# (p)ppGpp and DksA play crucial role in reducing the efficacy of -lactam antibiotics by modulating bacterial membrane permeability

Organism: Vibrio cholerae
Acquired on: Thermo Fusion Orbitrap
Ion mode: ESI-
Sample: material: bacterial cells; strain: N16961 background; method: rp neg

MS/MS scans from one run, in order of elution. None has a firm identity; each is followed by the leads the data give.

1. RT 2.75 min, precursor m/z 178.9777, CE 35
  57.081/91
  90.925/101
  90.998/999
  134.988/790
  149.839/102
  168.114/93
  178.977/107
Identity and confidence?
Precursor loses CO2 to 134.988.

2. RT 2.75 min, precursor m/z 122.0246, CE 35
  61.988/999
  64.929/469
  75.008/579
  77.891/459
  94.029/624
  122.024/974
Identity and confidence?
Tentative composition C6H4NO2-. This scan alone may not settle the call. Some main peaks are unassigned, so the spectrum may be mixed.

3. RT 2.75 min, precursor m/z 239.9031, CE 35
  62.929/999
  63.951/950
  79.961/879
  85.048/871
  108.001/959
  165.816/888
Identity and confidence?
Likely inorganic or metal-containing ion. Estimated probability 0.65.

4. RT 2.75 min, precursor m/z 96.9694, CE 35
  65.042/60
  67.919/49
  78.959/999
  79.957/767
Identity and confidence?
Likely inorganic or metal-containing ion. Estimated probability 0.65. The spectrum may be mixed.

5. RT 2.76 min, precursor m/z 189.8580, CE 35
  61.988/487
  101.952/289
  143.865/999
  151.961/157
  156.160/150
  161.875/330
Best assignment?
Likely inorganic or metal-containing ion. This scan alone may not settle the call. Estimated probability 0.78.

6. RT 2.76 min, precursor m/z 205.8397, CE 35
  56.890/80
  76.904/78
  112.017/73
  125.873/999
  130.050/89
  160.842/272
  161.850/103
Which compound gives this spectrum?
Likely inorganic or metal-containing ion. Estimated probability 0.80.

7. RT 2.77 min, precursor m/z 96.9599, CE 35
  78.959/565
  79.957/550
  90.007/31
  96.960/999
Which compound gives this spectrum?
Likely inorganic or metal-containing ion. This scan alone may not settle the call. Estimated probability 0.78.

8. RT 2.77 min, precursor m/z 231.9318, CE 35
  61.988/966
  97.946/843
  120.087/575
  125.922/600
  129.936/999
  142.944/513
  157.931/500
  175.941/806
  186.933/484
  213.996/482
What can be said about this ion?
Likely inorganic or metal-containing ion. Estimated probability 0.80.

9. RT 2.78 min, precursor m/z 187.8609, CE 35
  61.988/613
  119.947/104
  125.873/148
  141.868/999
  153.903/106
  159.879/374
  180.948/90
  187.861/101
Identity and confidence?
Likely inorganic or metal-containing ion. Estimated probability 0.80.

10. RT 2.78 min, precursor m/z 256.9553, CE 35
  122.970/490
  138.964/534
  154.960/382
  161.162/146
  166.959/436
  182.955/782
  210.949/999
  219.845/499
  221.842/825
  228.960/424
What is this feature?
Likely inorganic or metal-containing ion. Estimated probability 0.80.

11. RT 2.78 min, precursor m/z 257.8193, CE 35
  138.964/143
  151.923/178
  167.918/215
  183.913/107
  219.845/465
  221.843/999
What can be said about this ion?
Likely inorganic or metal-containing ion. Estimated probability 0.80.

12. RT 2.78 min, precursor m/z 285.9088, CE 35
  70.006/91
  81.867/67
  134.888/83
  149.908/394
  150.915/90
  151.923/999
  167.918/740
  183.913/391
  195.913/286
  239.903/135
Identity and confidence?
Likely inorganic or metal-containing ion. Estimated probability 0.80.

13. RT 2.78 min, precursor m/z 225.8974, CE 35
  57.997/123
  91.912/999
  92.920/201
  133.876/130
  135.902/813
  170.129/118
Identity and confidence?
Likely inorganic or metal-containing ion. Estimated probability 0.80.

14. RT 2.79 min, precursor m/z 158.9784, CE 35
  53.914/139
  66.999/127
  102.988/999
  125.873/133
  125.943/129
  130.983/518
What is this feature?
Reads as magnesium adduct ion (MgC3H3O6-). This scan alone may not settle the call. Estimated probability 0.84.

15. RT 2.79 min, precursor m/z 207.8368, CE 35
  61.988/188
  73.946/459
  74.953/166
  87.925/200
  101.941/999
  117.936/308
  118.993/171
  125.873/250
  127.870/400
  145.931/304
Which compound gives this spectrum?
Likely inorganic or metal-containing ion. Estimated probability 0.80. The spectrum may be mixed.

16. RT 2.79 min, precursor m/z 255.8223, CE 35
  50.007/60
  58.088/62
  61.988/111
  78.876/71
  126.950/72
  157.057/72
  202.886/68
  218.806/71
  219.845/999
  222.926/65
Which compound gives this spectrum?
Likely inorganic or metal-containing ion. This scan alone may not settle the call. Estimated probability 0.78.

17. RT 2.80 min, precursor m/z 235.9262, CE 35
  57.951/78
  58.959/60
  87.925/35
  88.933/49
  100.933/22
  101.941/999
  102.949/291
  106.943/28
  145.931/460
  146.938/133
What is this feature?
Likely inorganic or metal-containing ion. Estimated probability 0.80.

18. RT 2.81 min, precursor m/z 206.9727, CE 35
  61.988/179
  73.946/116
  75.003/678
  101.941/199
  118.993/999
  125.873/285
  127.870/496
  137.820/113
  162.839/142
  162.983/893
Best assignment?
Likely inorganic or metal-containing ion. Estimated probability 0.80.

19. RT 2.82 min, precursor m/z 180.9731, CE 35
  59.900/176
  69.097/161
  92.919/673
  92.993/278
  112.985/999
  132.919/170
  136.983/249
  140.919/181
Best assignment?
Likely Trifluoroacetic acid, O=C(O)C(F)(F)F (C2HF3O2, [M-H+HCOONa]-). Class: Carboxylic acids and derivatives. This ion alone may not settle the call. Estimated probability 0.75.
Fragment ions: 112.985 C2F3O2- (loss of CHNaO2) | 136.983 C2HF3NaO2- (loss of CO2)

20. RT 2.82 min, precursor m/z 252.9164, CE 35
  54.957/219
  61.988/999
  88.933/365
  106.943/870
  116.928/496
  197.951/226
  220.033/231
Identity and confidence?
Likely inorganic or metal-containing ion. Estimated probability 0.80.

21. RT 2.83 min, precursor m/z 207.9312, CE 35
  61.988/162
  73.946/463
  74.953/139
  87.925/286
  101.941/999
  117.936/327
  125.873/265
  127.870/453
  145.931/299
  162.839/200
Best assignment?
Likely inorganic or metal-containing ion. Estimated probability 0.80.

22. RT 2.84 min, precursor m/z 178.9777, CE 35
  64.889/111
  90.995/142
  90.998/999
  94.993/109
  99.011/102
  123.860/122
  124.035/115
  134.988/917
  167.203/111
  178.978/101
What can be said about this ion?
Precursor loses CO2 to 134.988.

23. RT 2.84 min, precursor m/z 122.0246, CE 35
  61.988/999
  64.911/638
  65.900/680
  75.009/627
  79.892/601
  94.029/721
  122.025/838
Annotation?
Tentative composition C6H4NO2-. This scan alone may not settle the call. Some main peaks are unassigned, so the spectrum may be mixed.

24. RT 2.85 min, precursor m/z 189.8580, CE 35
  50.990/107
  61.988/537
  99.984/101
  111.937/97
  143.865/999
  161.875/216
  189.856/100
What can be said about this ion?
Likely inorganic or metal-containing ion. This scan alone may not settle the call. Estimated probability 0.78.

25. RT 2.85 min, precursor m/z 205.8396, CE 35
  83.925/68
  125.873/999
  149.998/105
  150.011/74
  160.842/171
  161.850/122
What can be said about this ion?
Likely inorganic or metal-containing ion. Estimated probability 0.80.

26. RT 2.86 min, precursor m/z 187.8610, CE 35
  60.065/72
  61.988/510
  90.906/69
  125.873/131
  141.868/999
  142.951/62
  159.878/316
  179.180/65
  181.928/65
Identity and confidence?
Likely inorganic or metal-containing ion. Estimated probability 0.80.

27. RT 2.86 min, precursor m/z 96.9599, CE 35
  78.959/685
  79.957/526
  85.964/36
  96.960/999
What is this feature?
Likely inorganic or metal-containing ion. This scan alone may not settle the call. Estimated probability 0.78.

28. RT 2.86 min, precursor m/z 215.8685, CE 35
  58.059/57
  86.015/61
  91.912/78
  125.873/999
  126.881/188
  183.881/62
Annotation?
Likely inorganic or metal-containing ion. Estimated probability 0.80.

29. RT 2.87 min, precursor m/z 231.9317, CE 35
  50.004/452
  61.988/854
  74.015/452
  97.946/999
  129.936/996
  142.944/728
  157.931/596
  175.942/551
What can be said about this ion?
Likely inorganic or metal-containing ion. Estimated probability 0.80.

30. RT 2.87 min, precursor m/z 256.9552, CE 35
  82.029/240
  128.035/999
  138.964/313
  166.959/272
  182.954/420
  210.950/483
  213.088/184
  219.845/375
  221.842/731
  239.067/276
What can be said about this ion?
Likely inorganic or metal-containing ion. Estimated probability 0.80. The spectrum may be mixed.

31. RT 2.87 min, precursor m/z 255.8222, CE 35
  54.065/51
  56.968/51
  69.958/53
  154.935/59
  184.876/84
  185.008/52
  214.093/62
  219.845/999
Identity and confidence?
Likely inorganic or metal-containing ion. Estimated probability 0.65.

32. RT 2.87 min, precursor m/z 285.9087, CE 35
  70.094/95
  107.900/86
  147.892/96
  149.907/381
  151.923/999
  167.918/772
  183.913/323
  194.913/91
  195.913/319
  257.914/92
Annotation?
Likely inorganic or metal-containing ion. Estimated probability 0.80.

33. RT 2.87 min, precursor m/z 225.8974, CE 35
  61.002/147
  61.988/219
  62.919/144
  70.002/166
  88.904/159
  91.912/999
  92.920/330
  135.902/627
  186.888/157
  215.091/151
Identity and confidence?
Likely inorganic or metal-containing ion. Estimated probability 0.80.

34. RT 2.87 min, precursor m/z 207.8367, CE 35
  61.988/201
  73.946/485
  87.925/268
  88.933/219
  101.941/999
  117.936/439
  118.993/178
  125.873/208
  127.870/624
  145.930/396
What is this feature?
Likely inorganic or metal-containing ion. Estimated probability 0.80. The spectrum may be mixed.
